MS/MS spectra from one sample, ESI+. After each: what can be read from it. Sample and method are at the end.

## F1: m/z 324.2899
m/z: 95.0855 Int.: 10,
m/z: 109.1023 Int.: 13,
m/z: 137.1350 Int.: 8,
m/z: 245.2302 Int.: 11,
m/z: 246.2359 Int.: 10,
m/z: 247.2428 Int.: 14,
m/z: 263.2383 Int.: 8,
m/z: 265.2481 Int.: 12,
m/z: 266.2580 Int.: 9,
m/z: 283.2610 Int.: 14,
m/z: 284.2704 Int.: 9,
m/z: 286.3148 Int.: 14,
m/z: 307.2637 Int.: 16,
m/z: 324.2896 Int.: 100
The ion is C20H38NO2+. RT 8.1 min.

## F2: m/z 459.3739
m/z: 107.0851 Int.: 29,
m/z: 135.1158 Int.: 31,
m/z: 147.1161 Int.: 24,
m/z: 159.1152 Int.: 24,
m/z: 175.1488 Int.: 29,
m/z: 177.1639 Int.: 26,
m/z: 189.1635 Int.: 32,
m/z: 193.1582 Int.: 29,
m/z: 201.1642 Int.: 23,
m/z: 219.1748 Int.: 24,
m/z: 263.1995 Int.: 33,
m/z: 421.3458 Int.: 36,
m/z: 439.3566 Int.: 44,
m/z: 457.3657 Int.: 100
Tentative composition C30H49O3+. The selected precursor is its M+2 isotope peak. RT 6.8 min.

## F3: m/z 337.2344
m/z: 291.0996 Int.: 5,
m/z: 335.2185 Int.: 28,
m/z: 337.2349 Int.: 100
Tentative composition C18H34NaO4+. A better scan would help confirm this. RT 5.9 min.

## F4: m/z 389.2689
m/z: 107.0860 Int.: 7 [C8H11+],
m/z: 119.0847 Int.: 6 [C9H11+],
m/z: 145.0997 Int.: 15,
m/z: 147.1173 Int.: 19 [C11H15+],
m/z: 197.1333 Int.: 8 [C15H17+ (loss of C9H20O4)],
m/z: 199.1462 Int.: 9,
m/z: 211.1503 Int.: 6,
m/z: 213.1632 Int.: 7 [C16H21+ (loss of C8H16O4)],
m/z: 307.2400 Int.: 7,
m/z: 325.2516 Int.: 38 [C23H33O+ (loss of CH2O2 + H2O)],
m/z: 326.2566 Int.: 12,
m/z: 353.2473 Int.: 21 [C24H33O2+ (loss of 2 H2O)],
m/z: 371.2584 Int.: 100 [C24H35O3+ (loss of H2O)],
m/z: 372.2595 Int.: 19
Tentatively 3,12-Diketocholanic acid, CC(CCC(=O)O)C1CCC2C3CCC4CC(=O)CCC4(C)C3CC(=O)C12C or a related isomer (C24H36O4, [M+H]+). Likely class: Steroids and steroid derivatives. RT 5.7 min.
Chance of each structure for C24H36O4 [M+H]+: 3,12-Diketocholanic acid, CC(CCC(=O)O)C1CCC2C3CCC4CC(=O)CCC4(C)C3CC(=O)C12C 0.32 | 7,12-Dioxo-5beta-cholan-24-oic acid, CC(CCC(=O)O)C1CCC2C3C(=O)CC4CCCCC4(C)C3CC(=O)C12C 0.05 | none of these 0.63

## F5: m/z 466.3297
m/z: 123.1151 Int.: 4,
m/z: 149.1304 Int.: 3,
m/z: 155.0114 Int.: 10,
m/z: 168.0352 Int.: 3,
m/z: 198.0531 Int.: 3 [C5H13NO5P+],
m/z: 294.3156 Int.: 42 [C20H40N+ (loss of C3H9O6P)],
m/z: 295.3196 Int.: 13,
m/z: 312.3262 Int.: 17 [C20H42NO+ (loss of C3H7O5P)],
m/z: 392.2924 Int.: 5 [C20H43NO4P+ (loss of C3H6O2)],
m/z: 423.2827 Int.: 5,
m/z: 424.2884 Int.: 2,
m/z: 448.3185 Int.: 8 [C23H47NO5P+ (loss of H2O)],
m/z: 449.3198 Int.: 5,
m/z: 466.3307 Int.: 100 [C23H49NO6P+ precursor]
Tentative composition C23H49NO6P+. Likely class: Glycerophospholipids. A better scan would help confirm this. RT 8.1 min.

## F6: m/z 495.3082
m/z: 95.0834 Int.: 4,
m/z: 98.9843 Int.: 36 [H4O4P+],
m/z: 155.0103 Int.: 100 [C3H8O5P+],
m/z: 173.0208 Int.: 23 [C3H10O6P+],
m/z: 229.0477 Int.: 37 [C6H14O7P+],
m/z: 247.0582 Int.: 15 [C6H16O8P+],
m/z: 305.2857 Int.: 4,
m/z: 306.2843 Int.: 4,
m/z: 495.3076 Int.: 16 [C24H48O8P+ precursor]
Ion C24H48O8P+, likely [M+H]+ of C24H47O8P; structure open. Likely class: Glycerophospholipids. RT 7.7 min.

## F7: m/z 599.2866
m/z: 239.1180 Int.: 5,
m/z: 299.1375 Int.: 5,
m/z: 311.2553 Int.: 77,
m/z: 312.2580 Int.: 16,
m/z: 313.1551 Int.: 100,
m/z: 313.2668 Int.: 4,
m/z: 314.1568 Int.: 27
The ion is C34H39N4O6+. RT 7.8 min.

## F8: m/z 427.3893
m/z: 324.3267 Int.: 100 [C21H42NO+ (loss of C4H9NO2)],
m/z: 325.3287 Int.: 25,
m/z: 427.3899 Int.: 13 [C25H51N2O3+ precursor]
Tentatively carboxymethyl-dimethyl-[3-(octadecanoylamino)propyl]azanium, CCCCCCCCCCCCCCCCCC(=O)NCCC[N+](C)(C)CC(=O)[O-] or a related isomer (C25H50N2O3, [M+H]+). RT 7.9 min.
Chance of each structure for C25H50N2O3 [M+H]+: carboxymethyl-dimethyl-[3-(octadecanoylamino)propyl]azanium, CCCCCCCCCCCCCCCCCC(=O)NCCC[N+](C)(C)CC(=O)[O-] 0.68 | CC(C)CCCCCCCCCCCCCCC(=O)NCCC[N+](C)(C)CC(=O)[O-] 0.06 | none of these 0.26

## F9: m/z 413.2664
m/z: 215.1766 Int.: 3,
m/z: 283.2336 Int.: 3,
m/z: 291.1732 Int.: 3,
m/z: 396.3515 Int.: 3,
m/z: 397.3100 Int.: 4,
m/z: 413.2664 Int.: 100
Tentative composition C24H38NaO4+. RT 5.6 min.

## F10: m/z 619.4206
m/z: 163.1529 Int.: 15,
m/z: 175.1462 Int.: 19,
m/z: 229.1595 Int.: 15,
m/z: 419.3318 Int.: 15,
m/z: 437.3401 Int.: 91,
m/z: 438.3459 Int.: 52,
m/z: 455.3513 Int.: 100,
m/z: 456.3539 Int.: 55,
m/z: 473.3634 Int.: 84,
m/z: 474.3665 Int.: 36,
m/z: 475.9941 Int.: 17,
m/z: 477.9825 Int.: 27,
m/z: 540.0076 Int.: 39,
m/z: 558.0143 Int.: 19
Tentatively Prosapogenin D, CC1OC(OC2CCC3(C)C(CCC4(C)C3C=CC3=C5CC(C)(C)CCC5(CO)C(O)CC34C)C2(C)CO)C(O)C(O)C1O or a related isomer (C36H58O8, [M+H]+). RT 5.7 min.

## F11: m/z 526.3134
m/z: 95.0833 Int.: 6,
m/z: 98.9843 Int.: 5 [H4O4P+],
m/z: 106.0473 Int.: 7,
m/z: 155.0089 Int.: 5,
m/z: 173.0195 Int.: 8,
m/z: 260.0531 Int.: 7 [C6H15NO8P+],
m/z: 341.3051 Int.: 100 [C21H41O3+ (loss of C3H8NO6P)],
m/z: 342.3092 Int.: 19,
m/z: 354.2979 Int.: 8,
m/z: 355.3010 Int.: 11,
m/z: 421.2698 Int.: 30 [C21H42O6P+ (loss of C3H7NO3)],
m/z: 422.2736 Int.: 10,
m/z: 508.2985 Int.: 20,
m/z: 526.3127 Int.: 12 [C24H49NO9P+ precursor]
Tentatively the lipid LPS 18:0 (C24H48NO9P, [M+H]+). A better scan would help confirm this. RT 7.7 min.

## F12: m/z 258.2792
m/z: 240.2683 Int.: 100 [C16H34N+ (loss of H2O)],
m/z: 241.2716 Int.: 23,
m/z: 258.2796 Int.: 18 [C16H36NO+ precursor]
Tentative composition C16H36NO+. RT 6.2 min.

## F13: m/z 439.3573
m/z: 133.1022 Int.: 16,
m/z: 135.1150 Int.: 16,
m/z: 159.1182 Int.: 18,
m/z: 161.1316 Int.: 21 [C12H17+],
m/z: 187.1471 Int.: 20 [C14H19+],
m/z: 201.1626 Int.: 16 [C15H21+],
m/z: 207.1749 Int.: 20 [C14H23O+],
m/z: 247.2050 Int.: 18 [C17H27O+ (loss of C13H20O)],
m/z: 299.2585 Int.: 100,
m/z: 300.2611 Int.: 35,
m/z: 381.3167 Int.: 36 [C27H41O+ (loss of C3H6O)],
m/z: 421.3435 Int.: 28,
m/z: 422.3517 Int.: 16 [C30H46O+•],
m/z: 439.3561 Int.: 76 [C30H47O2+ precursor]
Tentative composition C30H47O2+. RT 6.0 min.

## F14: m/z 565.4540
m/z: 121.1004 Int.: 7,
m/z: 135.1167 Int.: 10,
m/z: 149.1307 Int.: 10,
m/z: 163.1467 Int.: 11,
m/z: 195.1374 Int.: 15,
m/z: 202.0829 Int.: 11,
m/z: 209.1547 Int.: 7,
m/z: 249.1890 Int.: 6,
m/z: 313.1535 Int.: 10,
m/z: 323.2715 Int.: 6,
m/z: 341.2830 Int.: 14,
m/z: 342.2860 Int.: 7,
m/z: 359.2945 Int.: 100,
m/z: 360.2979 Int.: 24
Low-mass fragments fit 135.1167 C10H15+, 121.1004 C9H13+. RT 7.7 min.

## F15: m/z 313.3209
m/z: 95.0842 Int.: 6,
m/z: 109.0989 Int.: 6,
m/z: 139.1074 Int.: 4,
m/z: 145.1028 Int.: 4,
m/z: 189.1205 Int.: 4,
m/z: 211.2044 Int.: 6 [C14H27O+ (loss of C5H14N2)],
m/z: 268.2625 Int.: 61 [C17H34NO+ (loss of C2H7N)],
m/z: 269.2643 Int.: 9,
m/z: 277.2142 Int.: 5,
m/z: 279.2316 Int.: 9,
m/z: 280.2216 Int.: 4,
m/z: 313.3215 Int.: 100 [C19H41N2O+ precursor]
Ion C19H41N2O+, likely [M+H]+ of C19H40N2O; structure open. A better scan would help confirm this. RT 5.9 min.

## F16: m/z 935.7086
m/z: 479.3497 Int.: 100,
m/z: 480.3521 Int.: 35,
m/z: 481.3566 Int.: 7,
m/z: 497.3586 Int.: 18 [C30H50NaO4+],
m/z: 935.7095 Int.: 7 [C60H96NaO6+ precursor]
Tentative composition C60H96NaO6+. RT 7.5 min.

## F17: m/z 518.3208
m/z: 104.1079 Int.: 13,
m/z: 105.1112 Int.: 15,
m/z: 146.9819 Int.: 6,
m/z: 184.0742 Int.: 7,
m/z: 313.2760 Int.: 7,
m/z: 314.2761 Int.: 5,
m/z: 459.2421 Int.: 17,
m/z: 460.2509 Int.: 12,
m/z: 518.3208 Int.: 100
The ion is C24H50NNaO7P+. A better scan would help confirm this. RT 6.9 min.

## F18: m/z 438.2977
m/z: 95.0882 Int.: 5,
m/z: 149.1326 Int.: 4 [C11H17+],
m/z: 155.0089 Int.: 6,
m/z: 161.1338 Int.: 5,
m/z: 187.1496 Int.: 5,
m/z: 198.0536 Int.: 5 [C5H13NO5P+],
m/z: 203.1791 Int.: 5 [C15H23+],
m/z: 215.1761 Int.: 7,
m/z: 266.2830 Int.: 44 [C18H36N+ (loss of C3H9O6P)],
m/z: 267.2904 Int.: 5,
m/z: 284.2942 Int.: 22 [C18H38NO+ (loss of C3H7O5P)],
m/z: 420.2892 Int.: 19 [C21H43NO5P+ (loss of H2O)],
m/z: 423.3645 Int.: 7,
m/z: 438.2977 Int.: 100 [C21H45NO6P+ precursor]
Ion C21H45NO6P+, likely [M+H]+ of C21H44NO6P; structure open. RT 7.1 min.

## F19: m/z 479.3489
m/z: 109.1050 Int.: 6,
m/z: 145.1046 Int.: 5,
m/z: 159.1194 Int.: 6,
m/z: 215.1803 Int.: 14 [C16H23+],
m/z: 219.1760 Int.: 7,
m/z: 259.1985 Int.: 5,
m/z: 327.2569 Int.: 9,
m/z: 421.3445 Int.: 24,
m/z: 439.3580 Int.: 26 [C30H47O2+ (loss of HNaO)],
m/z: 440.3560 Int.: 9,
m/z: 479.3491 Int.: 100 [C30H48NaO3+ precursor]
Tentative composition C30H48NaO3+. RT 7.5 min.

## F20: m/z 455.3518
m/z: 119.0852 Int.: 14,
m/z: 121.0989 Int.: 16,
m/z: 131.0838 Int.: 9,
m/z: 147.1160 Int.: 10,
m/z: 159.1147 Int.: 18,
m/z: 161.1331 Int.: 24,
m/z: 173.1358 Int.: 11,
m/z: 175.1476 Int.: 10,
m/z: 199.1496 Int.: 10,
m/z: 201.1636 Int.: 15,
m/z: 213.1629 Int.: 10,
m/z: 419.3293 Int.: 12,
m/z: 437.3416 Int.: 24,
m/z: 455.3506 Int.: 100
The ion is C30H47O3+. RT 8.2 min.

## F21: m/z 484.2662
m/z: 98.9821 Int.: 6,
m/z: 106.0473 Int.: 10,
m/z: 155.0109 Int.: 12 [C3H8O5P+],
m/z: 299.2574 Int.: 100 [C18H35O3+ (loss of C3H8NO6P)],
m/z: 300.2610 Int.: 37,
m/z: 301.2632 Int.: 6,
m/z: 312.2506 Int.: 10,
m/z: 313.2656 Int.: 6,
m/z: 379.2242 Int.: 40 [C18H36O6P+ (loss of C3H7NO3)],
m/z: 380.2295 Int.: 7,
m/z: 381.2339 Int.: 7,
m/z: 466.2563 Int.: 15 [C21H41NO8P+ (loss of H2O)],
m/z: 467.2539 Int.: 6,
m/z: 484.2682 Int.: 16 [C21H43NO9P+ precursor]
Tentatively the lipid LPS 15:0 (C21H42NO9P, [M+H]+). RT 5.9 min.

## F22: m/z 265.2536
m/z: 95.0854 Int.: 7 [C7H11+ (loss of C11H22O)],
m/z: 107.0857 Int.: 6 [C8H11+ (loss of C10H22O)],
m/z: 111.1190 Int.: 8,
m/z: 121.1015 Int.: 8 [C9H13+ (loss of C9H20O)],
m/z: 135.1167 Int.: 20 [C10H15+ (loss of C8H18O)],
m/z: 137.1323 Int.: 6 [C10H17+ (loss of C8H16O)],
m/z: 149.1312 Int.: 18,
m/z: 151.1463 Int.: 8,
m/z: 163.1481 Int.: 11 [C12H19+ (loss of C6H14O)],
m/z: 167.1400 Int.: 6,
m/z: 177.1641 Int.: 10 [C13H21+ (loss of C5H12O)],
m/z: 247.2423 Int.: 55 [C18H31+ (loss of H2O)],
m/z: 248.2443 Int.: 10,
m/z: 265.2534 Int.: 100 [C18H33O+ precursor]
The ion is C18H33O+. RT 8.1 min.

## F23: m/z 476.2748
m/z: 176.9939 Int.: 9,
m/z: 195.0011 Int.: 24,
m/z: 210.9695 Int.: 8,
m/z: 252.9221 Int.: 4,
m/z: 290.9343 Int.: 10,
m/z: 313.2715 Int.: 15,
m/z: 314.2780 Int.: 7,
m/z: 353.2675 Int.: 4 [C19H38NaO4+ (loss of C2H6NO3P)],
m/z: 415.2220 Int.: 12 [C19H37NaO6P+ (loss of C2H7NO)],
m/z: 433.2307 Int.: 62 [C19H39NaO7P+ (loss of C2H5N)],
m/z: 434.2399 Int.: 6,
m/z: 435.2316 Int.: 4,
m/z: 473.7764 Int.: 4,
m/z: 476.2750 Int.: 100 [C21H44NNaO7P+ precursor]
Tentatively the lipid LPE 16:0 (C21H44NO7P, [M+Na]+). RT 6.8 min.

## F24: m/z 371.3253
m/z: 268.2635 Int.: 100 [C17H34NO+ (loss of C4H9NO2)],
m/z: 269.2662 Int.: 18,
m/z: 371.3268 Int.: 10 [C21H43N2O3+ precursor]
Tentative composition C21H43N2O3+. A better scan would help confirm this. RT 5.7 min.

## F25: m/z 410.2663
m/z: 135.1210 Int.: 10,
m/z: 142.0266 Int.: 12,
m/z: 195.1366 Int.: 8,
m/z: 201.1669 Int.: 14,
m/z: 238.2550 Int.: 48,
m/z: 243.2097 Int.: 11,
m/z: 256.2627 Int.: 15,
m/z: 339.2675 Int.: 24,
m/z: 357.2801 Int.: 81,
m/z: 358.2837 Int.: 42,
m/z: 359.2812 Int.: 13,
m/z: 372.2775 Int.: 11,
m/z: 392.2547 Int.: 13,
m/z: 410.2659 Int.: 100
Tentative composition C19H41NO6P+. A better scan would help confirm this. RT 6.0 min.

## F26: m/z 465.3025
m/z: 133.1009 Int.: 60 [C10H13+],
m/z: 145.1011 Int.: 29 [C11H13+],
m/z: 146.1033 Int.: 14,
m/z: 147.1162 Int.: 14 [C11H15+],
m/z: 157.0991 Int.: 12,
m/z: 159.1179 Int.: 27,
m/z: 187.1470 Int.: 20 [C14H19+],
m/z: 199.1487 Int.: 14 [C15H19+],
m/z: 201.1599 Int.: 10,
m/z: 231.0678 Int.: 12 [C10H15O4S+],
m/z: 233.2252 Int.: 16 [C17H29+],
m/z: 367.3369 Int.: 100 [C27H43+ (loss of H2O4S)],
m/z: 368.3392 Int.: 39,
m/z: 465.3003 Int.: 27 [C27H45O4S+ precursor]
Tentative composition C27H45O4S+. A better scan would help confirm this. RT 7.0 min.
Chance of each structure: Vitamin D3 sulfoconjugate, C=C1CCC(OS(=O)(=O)O)CC1=CC=C1CCCC2(C)C1CCC2C(C)CCCC(C)C as [M+H]+ 0.06 | CC(C)CCCC(C)C1CCC2C3CC=C4CCCC5(OS(=O)(=O)O5)C4(C)C3CCC12C as [M+H]+ 0.04 | CC(C)CCCC(C)C1CCC2C3C(O)C=C4CC(OS(=O)(=O)O)CCC4(C)C3CCC12C as [M+H-H2O]+ 0.03 | cholesta-5,7-dien-3beta-ol 3-sulfate, CC(C)CCCC(C)C1CCC2C3=CC=C4CC(OS(=O)(=O)O)CCC4(C)C3CCC21C as [M+H]+ 0.03 | none of these 0.84

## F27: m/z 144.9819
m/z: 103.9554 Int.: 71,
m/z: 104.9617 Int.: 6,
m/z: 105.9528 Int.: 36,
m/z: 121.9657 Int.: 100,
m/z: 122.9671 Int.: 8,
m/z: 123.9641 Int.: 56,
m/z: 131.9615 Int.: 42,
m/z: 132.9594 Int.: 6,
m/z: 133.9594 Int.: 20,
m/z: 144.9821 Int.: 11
Likely inorganic or metal-containing ion. RT 7.6 min.

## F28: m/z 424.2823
m/z: 155.0094 Int.: 11 [C3H8O5P+],
m/z: 252.2684 Int.: 41 [C17H34N+ (loss of C3H9O6P)],
m/z: 253.2688 Int.: 4,
m/z: 270.2796 Int.: 21 [C17H36NO+ (loss of C3H7O5P)],
m/z: 406.2722 Int.: 11 [C20H41NO5P+ (loss of H2O)],
m/z: 407.2725 Int.: 5,
m/z: 424.2805 Int.: 100 [C20H43NO6P+ precursor]
Ion C20H43NO6P+, likely [M+H]+ of C20H42NO6P; structure open. Likely class: Glycerophospholipids. RT 6.4 min.

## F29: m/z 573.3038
m/z: 98.9829 Int.: 5,
m/z: 155.0099 Int.: 11 [C3H8O5P+],
m/z: 239.2334 Int.: 5,
m/z: 313.2737 Int.: 100 [C19H37O3+],
m/z: 314.2780 Int.: 15,
m/z: 315.2778 Int.: 7,
m/z: 317.0651 Int.: 4,
m/z: 335.0736 Int.: 6 [C9H20O11P+],
m/z: 393.2405 Int.: 6 [C19H38O6P+ (loss of C6H12O6)],
m/z: 395.2399 Int.: 4,
m/z: 401.2869 Int.: 6,
m/z: 537.2840 Int.: 7 [C25H46O10P+ (loss of 2 H2O)],
m/z: 555.2891 Int.: 13,
m/z: 556.2977 Int.: 6
Likely the lipid LPI 16:0 (C25H49O12P, [M+H]+). RT 6.4 min.

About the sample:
Organism or sample type: Homo sapiens
Mass spectrometer: maXis
Study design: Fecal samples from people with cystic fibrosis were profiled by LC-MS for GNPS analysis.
Material: feces
Clinical group: cystic fibrosis
Study: CF Fecal study
